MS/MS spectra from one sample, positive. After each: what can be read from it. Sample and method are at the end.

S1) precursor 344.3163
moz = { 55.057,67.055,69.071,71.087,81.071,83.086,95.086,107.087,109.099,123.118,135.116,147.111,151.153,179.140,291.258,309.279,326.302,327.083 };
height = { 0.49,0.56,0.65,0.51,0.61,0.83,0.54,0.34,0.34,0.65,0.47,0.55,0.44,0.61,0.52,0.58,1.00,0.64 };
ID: Ion formula C20H42NO3+; adduct and structure open. It comes off at 7.1 min.

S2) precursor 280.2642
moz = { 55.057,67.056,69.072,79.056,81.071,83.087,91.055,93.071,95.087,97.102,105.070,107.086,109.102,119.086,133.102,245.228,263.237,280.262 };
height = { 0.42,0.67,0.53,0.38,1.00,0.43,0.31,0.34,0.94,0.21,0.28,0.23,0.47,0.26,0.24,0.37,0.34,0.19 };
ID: Tentatively the lipid FA 18:2 amide (C18H33NO, [M+H]+). Confidence 0.66. It comes off at 7.1 min.
Annotated peaks: 280.262 precursor; 263.237 C18H31O+; 245.228 C18H29+; 133.102 C10H13+; 119.086 C9H11+; 109.102 C8H13+; 107.086 C8H11+; 105.070 C8H9+; 97.102 C7H13+; 95.087 C7H11+; 93.071 C7H9+; 91.055 C7H7+; 83.087 C6H11+; 81.071 C6H9+

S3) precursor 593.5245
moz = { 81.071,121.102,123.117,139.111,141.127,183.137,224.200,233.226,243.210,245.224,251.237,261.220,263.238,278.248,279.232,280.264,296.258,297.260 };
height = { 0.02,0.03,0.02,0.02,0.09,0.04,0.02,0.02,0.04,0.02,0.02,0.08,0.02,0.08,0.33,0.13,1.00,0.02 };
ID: Tentative formulas, best first: C36H69N2O4+, score 0.42. It comes off at 7.1 min.

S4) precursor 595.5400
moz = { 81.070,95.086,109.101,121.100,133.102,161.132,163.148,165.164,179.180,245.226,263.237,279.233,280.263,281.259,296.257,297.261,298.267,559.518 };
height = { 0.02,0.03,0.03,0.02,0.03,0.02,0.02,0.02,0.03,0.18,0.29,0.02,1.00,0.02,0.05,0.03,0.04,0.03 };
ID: Tentative composition C36H71N2O4+. Confidence 0.65. It comes off at 7.1 min.
Annotated peaks: 296.257 C18H34NO2+; 280.263 C18H34NO+; 263.237 C18H31O+; 245.226 C18H29+

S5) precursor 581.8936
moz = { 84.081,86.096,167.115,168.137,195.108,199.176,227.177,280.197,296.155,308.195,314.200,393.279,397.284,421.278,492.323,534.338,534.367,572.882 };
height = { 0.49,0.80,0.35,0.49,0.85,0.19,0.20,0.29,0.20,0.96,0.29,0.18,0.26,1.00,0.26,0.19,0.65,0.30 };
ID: By mass alone: 86.096 C5H12N+, 84.081 C5H10N+. It comes off at 7.2 min.

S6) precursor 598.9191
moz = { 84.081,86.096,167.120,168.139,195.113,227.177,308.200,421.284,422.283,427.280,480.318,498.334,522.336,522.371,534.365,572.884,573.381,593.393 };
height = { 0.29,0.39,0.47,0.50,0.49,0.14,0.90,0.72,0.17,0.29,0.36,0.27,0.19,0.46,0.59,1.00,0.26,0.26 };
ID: By mass alone: 86.096 C5H12N+, 84.081 C5H10N+. It comes off at 7.2 min.

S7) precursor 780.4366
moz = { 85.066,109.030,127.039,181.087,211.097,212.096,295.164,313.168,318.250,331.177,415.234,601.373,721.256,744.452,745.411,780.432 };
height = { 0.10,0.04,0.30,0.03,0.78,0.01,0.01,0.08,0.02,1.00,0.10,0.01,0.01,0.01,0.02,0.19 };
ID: Ion C37H66NO16+, likely [M+NH4]+ of C37H62O16; structure open. Confidence 0.99. It comes off at 7.2 min.
Annotated peaks: 780.432 precursor; 415.234 C21H35O8+; 331.177 C16H27O7+; 211.097 C11H15O4+; 127.039 C6H7O3+; 109.030 C6H5O2+
Candidates for C37H62O16 [M+NH4]+, with the chance of each: CC(C)CC(=O)OC1C(CO)OC(OC2(CO)OC(CO)C(OC(=O)CC(C)C)C2OC(=O)CC(C)C)C(OC(=O)CC(C)C)C1OC(=O)CC(C)C (28%); CC(C)CC(=O)OCC1OC(COC(=O)CC(C)C)(OC2OC(CO)C(OC(=O)CC(C)C)C(OC(=O)CC(C)C)C2OC(=O)CC(C)C)C(O)C1O (9%); CC(C)CC(=O)OCC1OC(CO)(OC2OC(CO)C(OC(=O)CC(C)C)C(O)C2OC(=O)CC(C)C)C(OC(=O)CC(C)C)C1OC(=O)CC(C)C (5%); CC(C)CC(=O)OCC1OC(OC2(CO)OC(COC(=O)CC(C)C)C(OC(=O)CC(C)C)C2OC(=O)CC(C)C)C(OC(=O)CC(C)C)C(O)C1O (4%); something else (54%)

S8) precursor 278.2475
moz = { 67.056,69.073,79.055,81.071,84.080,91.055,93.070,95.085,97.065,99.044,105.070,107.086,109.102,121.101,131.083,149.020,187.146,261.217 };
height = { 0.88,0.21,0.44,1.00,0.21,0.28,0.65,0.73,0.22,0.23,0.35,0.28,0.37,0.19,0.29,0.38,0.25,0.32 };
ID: Probably FA 18:3 amide, C18H31NO, as [M+H]+. Confidence 0.71. It comes off at 7.2 min.
Annotated peaks: 121.101 C9H13+; 109.102 C8H13+; 107.086 C8H11+; 105.070 C8H9+; 97.065 C6H9O+; 95.085 C7H11+; 93.070 C7H9+; 91.055 C7H7+; 84.080 C5H10N+; 81.071 C6H9+; 79.055 C6H7+

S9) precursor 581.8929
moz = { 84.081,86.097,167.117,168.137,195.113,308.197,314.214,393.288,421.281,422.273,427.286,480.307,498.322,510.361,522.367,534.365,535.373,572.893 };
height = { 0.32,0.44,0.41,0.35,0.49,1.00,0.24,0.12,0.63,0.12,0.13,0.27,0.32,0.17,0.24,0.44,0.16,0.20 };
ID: By mass alone: 86.097 C5H12N+, 84.081 C5H10N+. It comes off at 7.2 min.

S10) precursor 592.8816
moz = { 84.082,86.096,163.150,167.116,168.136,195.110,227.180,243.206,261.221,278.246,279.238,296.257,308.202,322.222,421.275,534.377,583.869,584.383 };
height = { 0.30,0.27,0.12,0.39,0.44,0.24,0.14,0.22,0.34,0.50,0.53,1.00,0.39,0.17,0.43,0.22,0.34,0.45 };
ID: By mass alone: 86.096 C5H12N+, 84.082 C5H10N+. It comes off at 7.2 min.

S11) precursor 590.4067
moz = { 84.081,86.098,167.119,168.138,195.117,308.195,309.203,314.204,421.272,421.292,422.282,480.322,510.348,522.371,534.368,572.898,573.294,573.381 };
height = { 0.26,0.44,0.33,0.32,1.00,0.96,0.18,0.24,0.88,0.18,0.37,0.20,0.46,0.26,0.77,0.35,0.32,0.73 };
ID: Mass differences fit NH3 to 573.381. By mass alone: 167.119 C9H15N2O+, 86.098 C5H12N+, 84.081 C5H10N+. It comes off at 7.2 min.

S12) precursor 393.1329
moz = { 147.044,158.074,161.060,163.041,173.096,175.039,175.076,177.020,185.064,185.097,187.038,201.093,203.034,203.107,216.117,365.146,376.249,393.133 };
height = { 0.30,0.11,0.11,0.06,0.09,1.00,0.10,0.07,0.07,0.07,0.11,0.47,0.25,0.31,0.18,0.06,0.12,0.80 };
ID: Tentative composition C23H21O6+. Confidence 0.59. It comes off at 7.2 min.
Annotated peaks: 393.133 precursor; 203.107 C13H15O2+; 203.034 C11H7O4+; 187.038 C11H7O3+; 185.097 C13H13O+; 177.020 C9H5O4+; 175.076 C11H11O2+; 175.039 C10H7O3+; 173.096 C12H13O+; 161.060 C10H9O2+; 147.044 C9H7O2+
Candidates for C23H20O6 [M+H]+, with the chance of each: CC(C)(OC(=O)C=Cc1ccc(O)cc1)C1Cc2c(ccc3ccc(=O)oc23)O1 (19%); CCC(C(=O)C=Cc1ccc2c(c1)OCO2)C(=O)C=Cc1ccc2c(c1)OCO2 (7%); CC(C)(C(=O)C=Cc1ccc2c(c1)OCO2)C(=O)C=Cc1ccc2c(c1)OCO2 (5%); something else (69%)

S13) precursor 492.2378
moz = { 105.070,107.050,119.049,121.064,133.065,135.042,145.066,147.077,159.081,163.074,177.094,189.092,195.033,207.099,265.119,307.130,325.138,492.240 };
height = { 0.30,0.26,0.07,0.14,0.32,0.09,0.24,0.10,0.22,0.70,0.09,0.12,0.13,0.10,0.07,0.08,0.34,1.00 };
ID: Ion C29H34NO6+, likely [M+NH4]+ of C29H30O6; structure open. Confidence 0.95. It comes off at 7.2 min.
Annotated peaks: 492.240 precursor; 307.130 C20H19O3+; 189.092 C12H13O2+; 163.074 C10H11O2+; 159.081 C11H11O+; 133.065 C9H9O+; 121.064 C8H9O+; 119.049 C8H7O+; 107.050 C7H7O+; 105.070 C8H9+
Candidates for C29H30O6 [M+NH4]+, with the chance of each: c1ccc(OCC2CO2)c(Cc2cccc(Cc3ccccc3OCC3CO3)c2OCC2CO2)c1 (9%); CC(c1ccc(OCC2CO2)cc1)(c1ccc(OCC2CO2)cc1)c1ccc(OCC2CO2)cc1 (6%); c1cc(OCC2CO2)ccc1Cc1ccc(Cc2ccc(OCC3CO3)cc2)c(OCC2CO2)c1 (4%); something else (81%)

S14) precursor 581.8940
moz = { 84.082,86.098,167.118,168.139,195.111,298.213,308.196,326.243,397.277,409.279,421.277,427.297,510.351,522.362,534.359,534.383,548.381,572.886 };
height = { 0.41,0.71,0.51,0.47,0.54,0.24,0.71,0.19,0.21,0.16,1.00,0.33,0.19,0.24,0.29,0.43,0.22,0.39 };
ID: By mass alone: 86.098 C5H12N+, 84.082 C5H10N+. It comes off at 7.3 min.

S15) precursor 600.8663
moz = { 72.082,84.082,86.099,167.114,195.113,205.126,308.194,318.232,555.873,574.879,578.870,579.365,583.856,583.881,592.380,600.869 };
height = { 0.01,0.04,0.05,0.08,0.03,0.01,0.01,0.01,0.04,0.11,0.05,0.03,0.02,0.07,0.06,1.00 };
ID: By mass alone: 84.082 C5H10N+, 72.082 C4H10N+. It comes off at 7.3 min.

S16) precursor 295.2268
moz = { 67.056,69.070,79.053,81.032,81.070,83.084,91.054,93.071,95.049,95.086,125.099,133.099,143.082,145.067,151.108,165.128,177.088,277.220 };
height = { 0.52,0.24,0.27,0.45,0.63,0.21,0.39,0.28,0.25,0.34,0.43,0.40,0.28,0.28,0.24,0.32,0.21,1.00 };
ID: Ion formula C18H31O3+; adduct and structure open. It comes off at 7.3 min.

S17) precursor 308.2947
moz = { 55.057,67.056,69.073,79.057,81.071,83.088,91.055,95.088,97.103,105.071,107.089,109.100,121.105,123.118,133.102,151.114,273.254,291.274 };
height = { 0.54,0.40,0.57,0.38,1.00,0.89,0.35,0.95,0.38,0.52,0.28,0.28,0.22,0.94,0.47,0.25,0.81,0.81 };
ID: By mass alone: 123.118 C9H15+, 105.071 C8H9+, 97.103 C7H13+, 91.055 C7H7+, 81.071 C6H9+. It comes off at 7.3 min.

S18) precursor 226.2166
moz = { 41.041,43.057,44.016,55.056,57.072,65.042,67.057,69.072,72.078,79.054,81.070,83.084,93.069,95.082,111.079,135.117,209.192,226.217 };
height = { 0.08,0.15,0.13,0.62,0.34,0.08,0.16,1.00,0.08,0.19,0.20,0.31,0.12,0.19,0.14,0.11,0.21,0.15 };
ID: Ion formula C14H28NO+; adduct and structure open. A better scan would help confirm this. Some main peaks are unassigned, so the spectrum may be mixed. It comes off at 7.3 min.

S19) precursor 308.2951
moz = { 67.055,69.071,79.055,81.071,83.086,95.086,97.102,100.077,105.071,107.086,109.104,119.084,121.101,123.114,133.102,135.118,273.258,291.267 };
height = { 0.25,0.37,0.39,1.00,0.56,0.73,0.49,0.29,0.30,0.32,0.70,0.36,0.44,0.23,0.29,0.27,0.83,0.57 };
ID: Ion C20H38NO+, likely [M+H]+ of C20H37NO; structure open. Confidence 0.86. It comes off at 7.3 min.
Annotated peaks: 291.267 C20H35O+; 273.258 C20H33+; 135.118 C10H15+; 133.102 C10H13+; 121.101 C9H13+; 107.086 C8H11+; 105.071 C8H9+; 100.077 C5H10NO+; 97.102 C7H13+; 95.086 C7H11+; 83.086 C6H11+; 81.071 C6H9+; 79.055 C6H7+; 69.071 C5H9+; 67.055 C5H7+

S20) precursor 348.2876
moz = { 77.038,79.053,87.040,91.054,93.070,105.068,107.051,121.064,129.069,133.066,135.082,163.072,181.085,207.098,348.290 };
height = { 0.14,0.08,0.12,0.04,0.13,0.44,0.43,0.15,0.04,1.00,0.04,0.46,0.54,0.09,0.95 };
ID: Ion formula C20H39NNaO2+; adduct and structure open. Another ion of the same compound would help confirm this. Confidence 0.96. It comes off at 7.4 min.
Annotated peaks: 348.290 precursor; 163.072 C8H12NaO2+; 107.051 C7H7O+; 93.070 C7H9+; 91.054 C7H7+; 77.038 C6H5+

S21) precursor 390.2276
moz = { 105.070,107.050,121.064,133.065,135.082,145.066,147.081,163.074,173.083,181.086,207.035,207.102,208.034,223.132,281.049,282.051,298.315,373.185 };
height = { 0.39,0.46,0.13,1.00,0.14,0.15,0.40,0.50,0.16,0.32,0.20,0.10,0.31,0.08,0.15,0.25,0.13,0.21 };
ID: Tentative composition C22H32NO5+. Confidence 0.82. It comes off at 7.4 min.
Annotated peaks: 223.132 C13H19O3+; 207.102 C12H15O3+; 181.086 C10H13O3+; 163.074 C10H11O2+; 147.081 C10H11O+; 145.066 C10H9O+; 133.065 C9H9O+; 121.064 C8H9O+; 107.050 C7H7O+; 105.070 C8H9+

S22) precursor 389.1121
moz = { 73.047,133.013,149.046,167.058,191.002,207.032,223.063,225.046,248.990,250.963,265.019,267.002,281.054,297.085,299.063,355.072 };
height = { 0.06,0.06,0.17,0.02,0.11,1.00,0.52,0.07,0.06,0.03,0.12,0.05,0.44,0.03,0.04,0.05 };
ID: Reads as siloxane background ion. Confidence 0.95. It comes off at 7.4 min.

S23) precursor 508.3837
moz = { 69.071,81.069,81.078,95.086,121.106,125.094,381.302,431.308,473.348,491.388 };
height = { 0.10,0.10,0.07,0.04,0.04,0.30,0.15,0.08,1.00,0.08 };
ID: Mass differences fit H2O + NH3 to 473.348. By mass alone: 69.071 C5H9+. It comes off at 7.4 min.

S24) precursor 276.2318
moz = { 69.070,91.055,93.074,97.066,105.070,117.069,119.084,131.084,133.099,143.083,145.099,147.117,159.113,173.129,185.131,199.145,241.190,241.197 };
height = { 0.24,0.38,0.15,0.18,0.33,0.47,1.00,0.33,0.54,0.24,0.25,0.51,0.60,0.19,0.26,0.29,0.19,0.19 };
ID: Ion formula C18H30NO+; adduct and structure open. A better scan would help confirm this. Confidence 0.97. It comes off at 7.4 min.
Annotated peaks: 241.197 C18H25+; 147.117 C11H15+; 119.084 C9H11+; 117.069 C9H9+; 105.070 C8H9+; 97.066 C6H9O+; 91.055 C7H7+; 69.070 C5H9+

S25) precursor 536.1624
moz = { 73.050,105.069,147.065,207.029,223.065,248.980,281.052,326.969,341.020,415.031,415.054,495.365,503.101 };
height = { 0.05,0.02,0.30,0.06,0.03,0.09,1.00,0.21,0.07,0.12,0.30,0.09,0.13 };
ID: Reads as siloxane background ion. Confidence 0.95. It comes off at 7.5 min.

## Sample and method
Source given for the study: unidentified soil organisms
Mass spectrometer: TripleTOF 5600
This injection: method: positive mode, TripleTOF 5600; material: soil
Title: Nitrogen deposition soil samples
Keywords: untargeted soil metabolomics
